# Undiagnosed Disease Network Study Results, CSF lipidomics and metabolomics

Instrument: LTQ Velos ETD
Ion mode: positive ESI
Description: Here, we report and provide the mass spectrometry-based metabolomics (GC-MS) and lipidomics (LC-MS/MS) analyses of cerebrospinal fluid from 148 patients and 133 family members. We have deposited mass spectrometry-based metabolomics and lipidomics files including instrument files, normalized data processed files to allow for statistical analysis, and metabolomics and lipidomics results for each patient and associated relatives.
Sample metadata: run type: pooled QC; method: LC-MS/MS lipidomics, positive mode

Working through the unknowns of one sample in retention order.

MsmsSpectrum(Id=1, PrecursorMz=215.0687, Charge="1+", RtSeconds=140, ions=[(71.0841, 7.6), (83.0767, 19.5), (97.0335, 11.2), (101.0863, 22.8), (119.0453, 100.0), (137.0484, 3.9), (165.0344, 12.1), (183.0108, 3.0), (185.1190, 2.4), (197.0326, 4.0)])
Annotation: Best ion formula, uncertain: C11H12NaO3+. A better scan would help confirm this.

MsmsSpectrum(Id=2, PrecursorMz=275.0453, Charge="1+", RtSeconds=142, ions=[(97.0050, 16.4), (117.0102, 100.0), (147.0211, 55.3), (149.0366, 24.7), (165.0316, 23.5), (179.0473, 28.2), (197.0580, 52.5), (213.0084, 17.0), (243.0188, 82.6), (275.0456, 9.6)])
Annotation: Probably not a sample metabolite as such: calcium adduct ion, CaC10H14NO4Na+.

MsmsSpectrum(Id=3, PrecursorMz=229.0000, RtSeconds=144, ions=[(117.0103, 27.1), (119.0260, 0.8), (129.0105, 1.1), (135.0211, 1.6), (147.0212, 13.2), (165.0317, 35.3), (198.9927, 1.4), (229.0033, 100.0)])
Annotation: Probably not a sample metabolite as such: calcium adduct ion, CaC5H7N3O5+.

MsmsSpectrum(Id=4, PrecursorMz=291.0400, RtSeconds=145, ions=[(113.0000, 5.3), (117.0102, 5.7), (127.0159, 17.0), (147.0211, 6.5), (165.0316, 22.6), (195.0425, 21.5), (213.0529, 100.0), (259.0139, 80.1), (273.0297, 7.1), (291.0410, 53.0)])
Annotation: Likely metal adduct ion.

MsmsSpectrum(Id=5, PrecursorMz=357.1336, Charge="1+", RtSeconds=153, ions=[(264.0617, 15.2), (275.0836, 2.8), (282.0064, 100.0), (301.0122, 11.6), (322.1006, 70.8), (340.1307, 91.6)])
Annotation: Ion formula C12H25N2O8S+; adduct and structure open. A better scan would help confirm this.

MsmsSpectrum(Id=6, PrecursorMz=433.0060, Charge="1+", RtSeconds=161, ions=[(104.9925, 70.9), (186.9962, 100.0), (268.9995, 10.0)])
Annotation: Probably not a sample metabolite as such: salt cluster ion, C10H15O10Na6+.

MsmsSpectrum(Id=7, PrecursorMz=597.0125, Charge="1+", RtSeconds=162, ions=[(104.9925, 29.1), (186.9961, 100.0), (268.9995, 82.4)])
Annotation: Probably not a sample metabolite as such: salt cluster ion, C14H21O14Na8+.

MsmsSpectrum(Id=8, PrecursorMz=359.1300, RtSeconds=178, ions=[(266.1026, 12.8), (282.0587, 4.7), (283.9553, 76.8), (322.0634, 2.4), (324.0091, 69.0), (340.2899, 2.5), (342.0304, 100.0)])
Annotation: Ion formula C12H25N2O8S+; adduct and structure open. The selected precursor is its M+2 isotope peak.

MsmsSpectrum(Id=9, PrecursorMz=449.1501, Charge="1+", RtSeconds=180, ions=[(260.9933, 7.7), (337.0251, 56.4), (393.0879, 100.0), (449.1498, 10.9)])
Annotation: Mass differences fit C4H8 to 393.0879. Tentative formulas, best first: C19H31O8P2+ (score 0.15, explains 100%).

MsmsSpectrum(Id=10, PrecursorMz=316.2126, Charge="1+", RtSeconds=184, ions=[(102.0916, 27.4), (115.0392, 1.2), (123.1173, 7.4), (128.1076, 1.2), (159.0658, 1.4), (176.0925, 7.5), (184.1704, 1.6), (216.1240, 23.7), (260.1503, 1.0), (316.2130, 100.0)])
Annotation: [M+H]+ of C16H29NO5; best candidate, uncertain: COC(=O)CCC(=O)OCCN1C(C)(C)CC(O)CC1(C)C.
Structure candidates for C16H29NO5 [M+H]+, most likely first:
  COC(=O)CCC(=O)OCCN1C(C)(C)CC(O)CC1(C)C (0.62)
  C=C(CC(=O)OC)OOCCN1C(C)(C)CC(O)CC1(C)C (0.07)
  COC(=O)CCC(=O)OCCN1C(C)(C)CCC(O)C1(C)C (0.05)
  something else (0.26)
Peaks:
  316.2130 C16H30NO5+ (precursor)
  216.1240 C10H18NO4+ (C6H12O lost)
  184.1704 C11H22NO+ (C5H8O4 lost)
  176.0925 C7H14NO4+ (C9H16O lost)
  159.0658 C7H11O4+ (C9H19NO lost)
  128.1076 C7H14NO+ (C9H16O4 lost)
  123.1173 C9H15+ (C7H15NO5 lost)
  115.0392 C5H7O3+
  102.0916 C5H12NO+

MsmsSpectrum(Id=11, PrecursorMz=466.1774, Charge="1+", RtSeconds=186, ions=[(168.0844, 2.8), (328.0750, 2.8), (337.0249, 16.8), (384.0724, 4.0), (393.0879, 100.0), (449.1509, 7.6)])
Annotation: Tentative formulas, best first: C28H24N3O4+ (score 0.71, explains 83%). Top candidate: [M+H]+ of C28H23N3O4. If C28H24N3O4+: fragment formulas: 449.1509 C28H21N2O4+, 393.0879 C24H13N2O4+.

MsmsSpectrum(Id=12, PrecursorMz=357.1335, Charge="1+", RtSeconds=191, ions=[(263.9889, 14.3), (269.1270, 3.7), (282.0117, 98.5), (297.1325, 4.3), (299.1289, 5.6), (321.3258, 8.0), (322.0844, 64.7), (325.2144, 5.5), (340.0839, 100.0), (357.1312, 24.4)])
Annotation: Ion formula C12H25N2O8S+; adduct and structure open. A better scan would help confirm this. Much of the strong signal is not assigned to this ion.

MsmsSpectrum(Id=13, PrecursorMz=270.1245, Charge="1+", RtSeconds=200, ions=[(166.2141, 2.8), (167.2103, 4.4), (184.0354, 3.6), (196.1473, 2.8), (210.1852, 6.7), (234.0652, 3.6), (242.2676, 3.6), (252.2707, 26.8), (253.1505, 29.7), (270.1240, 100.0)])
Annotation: Ion formula C15H16N3O2+; adduct and structure open. A better scan would help confirm this.

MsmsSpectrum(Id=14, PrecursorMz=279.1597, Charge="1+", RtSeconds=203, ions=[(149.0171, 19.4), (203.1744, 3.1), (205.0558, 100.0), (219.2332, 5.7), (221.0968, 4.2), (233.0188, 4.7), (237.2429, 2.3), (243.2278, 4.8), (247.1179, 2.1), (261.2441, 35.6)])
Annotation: Ion formula C16H23O4+; adduct and structure open. A better scan would help confirm this. Much of the strong signal is not assigned to this ion.

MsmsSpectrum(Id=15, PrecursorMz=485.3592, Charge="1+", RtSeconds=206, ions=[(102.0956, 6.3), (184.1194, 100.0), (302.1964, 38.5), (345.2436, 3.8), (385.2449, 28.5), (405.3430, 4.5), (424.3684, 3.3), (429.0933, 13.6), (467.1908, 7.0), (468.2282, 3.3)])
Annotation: Best ion formula, uncertain: C26H49N2O6+. A better scan would help confirm this.

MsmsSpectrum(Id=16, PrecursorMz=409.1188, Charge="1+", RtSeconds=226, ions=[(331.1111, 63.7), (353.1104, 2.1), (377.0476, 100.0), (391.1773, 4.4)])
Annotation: Likely metal adduct ion. A better scan would help confirm this.

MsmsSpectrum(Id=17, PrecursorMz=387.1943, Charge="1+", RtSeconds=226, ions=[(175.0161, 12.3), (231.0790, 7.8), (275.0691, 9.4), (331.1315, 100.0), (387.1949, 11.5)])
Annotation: Mass differences fit C4H8 to 331.1315. Tentative formulas, best first: C19H32O6P+ (score 0.19, explains 100%).

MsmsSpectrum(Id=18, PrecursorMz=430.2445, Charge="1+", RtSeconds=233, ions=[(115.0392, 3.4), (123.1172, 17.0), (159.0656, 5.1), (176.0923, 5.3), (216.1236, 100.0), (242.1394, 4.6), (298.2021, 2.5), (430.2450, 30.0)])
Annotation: [M+H]+ of C21H35NO8, probably COC(=O)CCC(=O)OCCN1C(C)(C)CC(OC(=O)CCC(=O)OC)CC1(C)C.
Structure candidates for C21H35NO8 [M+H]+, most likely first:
  COC(=O)CCC(=O)OCCN1C(C)(C)CC(OC(=O)CCC(=O)OC)CC1(C)C (0.76)
  something else (0.24)
Peaks:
  430.2450 C21H36NO8+ (precursor)
  242.1394 C12H20NO4+ (C9H16O4 lost)
  216.1236 C10H18NO4+
  176.0923 C7H14NO4+
  159.0656 C7H11O4+
  123.1172 C9H15+

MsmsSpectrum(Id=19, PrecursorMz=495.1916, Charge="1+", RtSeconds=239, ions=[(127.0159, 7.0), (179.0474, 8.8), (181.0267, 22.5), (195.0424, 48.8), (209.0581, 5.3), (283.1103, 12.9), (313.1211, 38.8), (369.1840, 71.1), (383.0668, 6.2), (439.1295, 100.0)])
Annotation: Mass differences fit C4H8 to 439.1295. Tentative formulas, best first: C21H37O9P2+ (score 0.85, explains 100%). Top candidate: [M+H]+ of C21H36O9P2. If C21H37O9P2+: fragments: 439.1295 C17H29O9P2+, 383.0668 C13H21O9P2+, 369.1840 C19H30O5P+, 313.1211 C15H22O5P+, 283.1103 C14H20O4P+, 209.0581 C7H14O5P+, 195.0424 C6H12O5P+, 181.0267 C5H10O5P+, 179.0474 C6H12O4P+, 127.0159 C2H8O4P+.

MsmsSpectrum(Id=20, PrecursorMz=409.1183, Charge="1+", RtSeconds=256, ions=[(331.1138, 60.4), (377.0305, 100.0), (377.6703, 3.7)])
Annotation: Likely metal adduct ion. A better scan would help confirm this.

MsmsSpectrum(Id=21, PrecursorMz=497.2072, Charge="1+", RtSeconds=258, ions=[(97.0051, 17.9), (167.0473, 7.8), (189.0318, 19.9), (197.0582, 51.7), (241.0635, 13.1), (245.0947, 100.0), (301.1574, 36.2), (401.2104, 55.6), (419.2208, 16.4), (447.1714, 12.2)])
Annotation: Best ion formula, uncertain: C21H39O9P2+.
Peaks:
  447.1714 C20H33O7P2+ (CH6O2 lost)
  401.2104 C20H34O6P+ (CH5O3P lost)
  301.1574 C15H26O4P+ (C6H13O5P lost)
  245.0947 C11H18O4P+
  241.0635 C11H14O4P+
  197.0582 C6H14O5P+
  189.0318 C7H10O4P+
  167.0473 C5H12O4P+
  97.0051 CH6O3P+

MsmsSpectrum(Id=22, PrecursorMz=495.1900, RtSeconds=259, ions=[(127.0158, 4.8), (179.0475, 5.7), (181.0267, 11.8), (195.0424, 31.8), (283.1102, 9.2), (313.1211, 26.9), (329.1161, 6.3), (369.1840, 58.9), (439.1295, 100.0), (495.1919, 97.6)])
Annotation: Tentative formulas, best first: C21H37O9P2+ (score 0.24, explains 100%).

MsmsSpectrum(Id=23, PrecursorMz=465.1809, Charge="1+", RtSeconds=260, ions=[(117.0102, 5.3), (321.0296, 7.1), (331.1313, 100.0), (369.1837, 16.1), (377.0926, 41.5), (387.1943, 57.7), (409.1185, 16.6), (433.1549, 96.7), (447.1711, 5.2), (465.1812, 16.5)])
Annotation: Mass differences fit CH4O to 433.1549, C4H8 to 409.1185. Tentative formulas, best first: C20H35O8P2+ (score 0.83, explains 100%). Top candidate: [M+H]+ of C20H34O8P2. If C20H35O8P2+: peaks explained: 447.1711 C20H33O7P2+, 433.1549 C19H31O7P2+, 409.1185 C16H27O8P2+, 377.0926 C15H23O7P2+, 369.1837 C19H30O5P+, 321.0296 C11H15O7P2+.

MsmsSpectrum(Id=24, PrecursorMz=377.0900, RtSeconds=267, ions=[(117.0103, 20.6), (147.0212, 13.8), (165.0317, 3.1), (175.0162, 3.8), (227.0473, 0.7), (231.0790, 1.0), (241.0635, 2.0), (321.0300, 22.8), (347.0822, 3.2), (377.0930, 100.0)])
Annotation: Probably not a sample metabolite as such: calcium adduct ion, CaC17H21O7+.

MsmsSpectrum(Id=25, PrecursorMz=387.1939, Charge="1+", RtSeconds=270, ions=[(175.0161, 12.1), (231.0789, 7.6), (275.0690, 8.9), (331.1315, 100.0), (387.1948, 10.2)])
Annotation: Mass differences fit C4H8 to 331.1315. Tentative formulas, best first: C19H32O6P+ (score 0.47, explains 100%).

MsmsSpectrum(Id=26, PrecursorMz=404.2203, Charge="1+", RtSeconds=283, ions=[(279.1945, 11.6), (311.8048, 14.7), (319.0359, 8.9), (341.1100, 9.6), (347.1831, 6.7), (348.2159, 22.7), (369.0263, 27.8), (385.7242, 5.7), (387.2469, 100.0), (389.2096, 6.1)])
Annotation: Best ion formula, uncertain: C22H26N7O+. A better scan would help confirm this. Much of the strong signal is not assigned to this ion.

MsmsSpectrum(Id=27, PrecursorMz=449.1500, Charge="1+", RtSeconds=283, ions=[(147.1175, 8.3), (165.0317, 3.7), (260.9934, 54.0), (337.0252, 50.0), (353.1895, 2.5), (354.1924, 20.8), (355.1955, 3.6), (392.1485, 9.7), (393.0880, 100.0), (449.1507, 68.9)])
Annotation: Mass differences fit C4H8 to 393.0880. Small ions: 147.1175 C11H15+.

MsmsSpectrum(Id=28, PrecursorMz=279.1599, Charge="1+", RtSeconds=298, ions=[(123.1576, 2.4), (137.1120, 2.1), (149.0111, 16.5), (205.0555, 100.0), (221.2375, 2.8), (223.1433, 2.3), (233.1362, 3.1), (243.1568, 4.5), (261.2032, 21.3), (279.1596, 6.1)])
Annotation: Ion formula C16H23O4+; adduct and structure open. A better scan would help confirm this. Much of the strong signal is not assigned to this ion.

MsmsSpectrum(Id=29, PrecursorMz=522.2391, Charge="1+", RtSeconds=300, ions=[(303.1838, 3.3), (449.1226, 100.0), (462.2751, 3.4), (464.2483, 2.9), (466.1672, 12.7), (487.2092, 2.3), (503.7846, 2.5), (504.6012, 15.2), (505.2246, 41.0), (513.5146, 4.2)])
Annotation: Best ion formula, uncertain: C32H32N3O4+. A better scan would help confirm this. Much of the strong signal is not assigned to this ion.

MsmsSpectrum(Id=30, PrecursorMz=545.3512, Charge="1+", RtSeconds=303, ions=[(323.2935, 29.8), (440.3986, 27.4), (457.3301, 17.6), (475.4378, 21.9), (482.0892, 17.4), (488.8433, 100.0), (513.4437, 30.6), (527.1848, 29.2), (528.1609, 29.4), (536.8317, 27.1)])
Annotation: Best ion formula, uncertain: C31H50N2O4P+. This ion alone may not settle the call. Much of the strong signal is not assigned to this ion.

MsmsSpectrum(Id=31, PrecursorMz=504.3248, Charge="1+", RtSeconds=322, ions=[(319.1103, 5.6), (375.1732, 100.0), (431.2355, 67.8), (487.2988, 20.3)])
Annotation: Best ion formula, uncertain: C29H47NO4P+.
Structure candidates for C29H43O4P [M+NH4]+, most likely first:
  CC(C)(C)c1cc2c(c(C(C)(C)C)c1)OP(=O)(O)Oc1c(cc(C(C)(C)C)cc1C(C)(C)C)C2 (0.47)
  something else (0.53)
Peaks:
  487.2988 C29H44O4P+ (NH3 lost)
  431.2355 C25H36O4P+ (C4H11N lost)
  375.1732 C21H28O4P+ (C8H19N lost)
  319.1103 C17H20O4P+ (C12H27N lost)

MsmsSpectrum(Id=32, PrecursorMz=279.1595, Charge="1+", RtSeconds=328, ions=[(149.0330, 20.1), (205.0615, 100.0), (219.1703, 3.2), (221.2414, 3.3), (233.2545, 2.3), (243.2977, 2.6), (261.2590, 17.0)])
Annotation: Best ion formula, uncertain: C16H23O4+. Much of the strong signal is not assigned to this ion.

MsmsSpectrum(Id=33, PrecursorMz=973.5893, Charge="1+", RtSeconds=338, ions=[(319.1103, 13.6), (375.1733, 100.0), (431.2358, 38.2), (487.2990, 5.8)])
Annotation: Best ion formula, uncertain: C58H87O8P2+.
Structure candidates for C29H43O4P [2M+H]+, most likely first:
  CC(C)(C)c1cc2c(c(C(C)(C)C)c1)OP(=O)(O)Oc1c(cc(C(C)(C)C)cc1C(C)(C)C)C2 (0.30)
  something else (0.70)
Peaks:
  487.2990 C29H44O4P+
  431.2358 C25H36O4P+
  375.1733 C21H28O4P+
  319.1103 C17H20O4P+

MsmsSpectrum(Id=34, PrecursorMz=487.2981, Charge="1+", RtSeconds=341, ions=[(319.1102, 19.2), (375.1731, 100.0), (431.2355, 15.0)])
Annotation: [M+H]+ of C29H43O4P; best candidate, uncertain: CC(C)(C)c1cc2c(c(C(C)(C)C)c1)OP(=O)(O)Oc1c(cc(C(C)(C)C)cc1C(C)(C)C)C2.
Structure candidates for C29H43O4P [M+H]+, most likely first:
  CC(C)(C)c1cc2c(c(C(C)(C)C)c1)OP(=O)(O)Oc1c(cc(C(C)(C)C)cc1C(C)(C)C)C2 (0.54)
  CC(C)(C)c1ccc2c(C(C)(C)C)c1Cc1c(C(C)(C)C)ccc(c1C(C)(C)C)OP(=O)(O)O2 (0.04)
  COP1(=O)Oc2c(cc(C(C)(C)C)cc2C(C)(C)C)-c2cc(C(C)(C)C)cc(C(C)(C)C)c2O1 (0.04)
  CC(C)(C)c1cc2c(c(C(C)(C)C)c1)Cc1c(cc(C(C)(C)C)cc1C(C)(C)C)OP(=O)(O)O2 (0.04)
  something else (0.34)
Peaks:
  431.2355 C25H36O4P+ (C4H8 lost)
  375.1731 C21H28O4P+ (C8H16 lost)
  319.1102 C17H20O4P+ (C12H24 lost)
